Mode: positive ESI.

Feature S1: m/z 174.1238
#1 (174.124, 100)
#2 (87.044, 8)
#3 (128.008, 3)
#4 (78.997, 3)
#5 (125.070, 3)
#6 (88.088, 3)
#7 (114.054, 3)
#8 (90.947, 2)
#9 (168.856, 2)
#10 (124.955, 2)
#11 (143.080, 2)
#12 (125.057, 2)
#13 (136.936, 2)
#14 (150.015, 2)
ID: Low-mass fragments fit 88.088 C3H10N3+, 87.044 C4H7O2+. tR 0.5 min.

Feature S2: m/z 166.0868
#1 (120.080, 100) C8H10N+ phenylalanine immonium
#2 (166.086, 53) C9H12NO2+ precursor
#3 (121.087, 16)
#4 (145.033, 6)
#5 (84.956, 4)
#6 (162.008, 4)
#7 (102.963, 4)
#8 (143.996, 3)
#9 (116.071, 3)
#10 (125.988, 3)
ID: [M+H]+ of C9H11NO2, probably Phenylalanine, NC(Cc1ccccc1)C(=O)O. Class: Carboxylic acids and derivatives. This scan alone may not settle the call. Estimated probability 0.87. tR 0.6 min.
Possible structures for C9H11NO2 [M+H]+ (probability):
Phenylalanine, NC(Cc1ccccc1)C(=O)O, p=87%
something else, p=13%

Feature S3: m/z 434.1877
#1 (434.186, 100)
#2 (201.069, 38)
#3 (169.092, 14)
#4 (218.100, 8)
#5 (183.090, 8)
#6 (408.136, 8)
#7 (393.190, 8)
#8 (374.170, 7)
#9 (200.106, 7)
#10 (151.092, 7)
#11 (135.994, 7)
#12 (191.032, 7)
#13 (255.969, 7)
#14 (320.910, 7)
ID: No annotation. tR 0.6 min.

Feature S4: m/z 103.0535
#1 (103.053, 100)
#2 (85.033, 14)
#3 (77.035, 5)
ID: The ion is C8H7+. This scan alone may not settle the call. tR 0.7 min.

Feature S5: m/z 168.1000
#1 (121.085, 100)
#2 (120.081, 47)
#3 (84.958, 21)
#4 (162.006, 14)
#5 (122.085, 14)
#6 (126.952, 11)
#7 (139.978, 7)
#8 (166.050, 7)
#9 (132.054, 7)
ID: The ion is C7H15NNaO2+. Another ion of the same compound would help confirm this. Some main peaks are unassigned, so the spectrum may be mixed. tR 0.7 min.

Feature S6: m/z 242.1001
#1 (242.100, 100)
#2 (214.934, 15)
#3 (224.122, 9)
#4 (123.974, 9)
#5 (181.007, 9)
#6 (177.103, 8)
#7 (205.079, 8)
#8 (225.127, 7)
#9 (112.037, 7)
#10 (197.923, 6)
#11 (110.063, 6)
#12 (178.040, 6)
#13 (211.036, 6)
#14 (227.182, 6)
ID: The ion is C9H17NNaO5+. Another ion of the same compound would help confirm this. tR 0.8 min.

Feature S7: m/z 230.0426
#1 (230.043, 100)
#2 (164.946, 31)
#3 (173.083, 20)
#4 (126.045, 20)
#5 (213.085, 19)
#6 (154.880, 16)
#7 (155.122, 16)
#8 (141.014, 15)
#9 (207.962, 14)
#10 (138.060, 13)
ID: Tentative composition C10H9NNaO4+. Another ion of the same compound would help confirm this. Some main peaks are unassigned, so the spectrum may be mixed. tR 0.9 min.

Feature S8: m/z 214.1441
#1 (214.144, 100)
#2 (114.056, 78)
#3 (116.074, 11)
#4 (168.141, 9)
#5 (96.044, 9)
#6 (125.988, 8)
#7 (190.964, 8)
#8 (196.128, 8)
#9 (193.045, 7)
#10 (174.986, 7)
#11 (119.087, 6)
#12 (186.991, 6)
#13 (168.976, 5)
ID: The ion is C11H20NO3+. This scan alone may not settle the call. tR 0.9 min.

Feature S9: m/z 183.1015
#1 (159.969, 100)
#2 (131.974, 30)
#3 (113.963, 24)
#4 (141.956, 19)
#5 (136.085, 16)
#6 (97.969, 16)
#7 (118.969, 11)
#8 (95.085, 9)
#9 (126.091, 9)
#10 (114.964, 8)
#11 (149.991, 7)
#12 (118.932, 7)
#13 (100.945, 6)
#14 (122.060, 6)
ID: Reads as inorganic or metal-containing ion. Estimated probability 0.80. tR 1.4 min.

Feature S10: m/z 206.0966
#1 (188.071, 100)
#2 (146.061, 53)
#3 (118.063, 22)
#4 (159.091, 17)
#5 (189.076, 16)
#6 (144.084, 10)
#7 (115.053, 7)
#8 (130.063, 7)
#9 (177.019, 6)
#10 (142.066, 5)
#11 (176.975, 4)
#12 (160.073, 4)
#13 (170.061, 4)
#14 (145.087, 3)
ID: No annotation. tR 1.5 min.

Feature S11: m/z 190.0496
#1 (162.055, 100) C9H8NO2+ (loss of CO)
#2 (190.050, 75) C10H8NO3+ precursor
#3 (151.055, 12)
#4 (144.045, 10)
#5 (157.011, 8)
#6 (161.967, 8)
#7 (81.070, 8)
#8 (129.066, 8)
#9 (121.965, 7)
#10 (167.974, 7)
#11 (149.968, 7)
#12 (118.970, 6)
#13 (144.984, 5)
#14 (163.061, 5)
ID: [M+H]+ of C10H7NO3, probably Kynurenic acid, O=C(O)c1cc(=O)c2ccccc2[nH]1. This scan alone may not settle the call. Estimated probability 0.72. tR 1.9 min.
Possible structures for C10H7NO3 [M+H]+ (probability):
Kynurenic acid, O=C(O)c1cc(=O)c2ccccc2[nH]1, p=72%
something else, p=28%

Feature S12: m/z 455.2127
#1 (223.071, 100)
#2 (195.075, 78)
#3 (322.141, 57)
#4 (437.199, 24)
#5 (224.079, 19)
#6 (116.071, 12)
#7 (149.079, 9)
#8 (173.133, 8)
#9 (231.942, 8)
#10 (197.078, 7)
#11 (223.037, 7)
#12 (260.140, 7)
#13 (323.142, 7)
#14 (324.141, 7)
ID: Low-mass fragments fit 173.133 C13H17+, 116.071 C5H10NO2+. tR 1.9 min.

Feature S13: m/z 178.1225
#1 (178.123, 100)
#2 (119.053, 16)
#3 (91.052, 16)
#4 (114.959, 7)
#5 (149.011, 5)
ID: The ion is C11H16NO+. tR 1.9 min.

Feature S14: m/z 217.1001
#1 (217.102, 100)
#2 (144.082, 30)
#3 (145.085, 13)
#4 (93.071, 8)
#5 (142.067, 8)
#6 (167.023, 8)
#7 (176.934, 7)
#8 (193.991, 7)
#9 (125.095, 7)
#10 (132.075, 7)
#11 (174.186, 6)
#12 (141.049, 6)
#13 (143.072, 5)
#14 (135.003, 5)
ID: Precursor loses C2H5NO2 to 142.067. tR 2.0 min.

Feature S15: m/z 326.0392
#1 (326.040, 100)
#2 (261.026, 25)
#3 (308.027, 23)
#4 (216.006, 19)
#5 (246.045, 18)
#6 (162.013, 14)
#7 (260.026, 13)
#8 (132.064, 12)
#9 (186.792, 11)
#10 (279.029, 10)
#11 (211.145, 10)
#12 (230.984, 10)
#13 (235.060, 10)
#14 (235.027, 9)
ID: Precursor loses H2O to 308.027. Low-mass fragments fit 132.064 C5H10NO3+. tR 2.0 min.

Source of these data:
Species: Homo sapiens
Mass spectrometer: maXis impact HD
Sample: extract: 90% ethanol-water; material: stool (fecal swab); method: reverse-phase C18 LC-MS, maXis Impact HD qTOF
Dataset: American Gut Phase 1 - Metabolomics
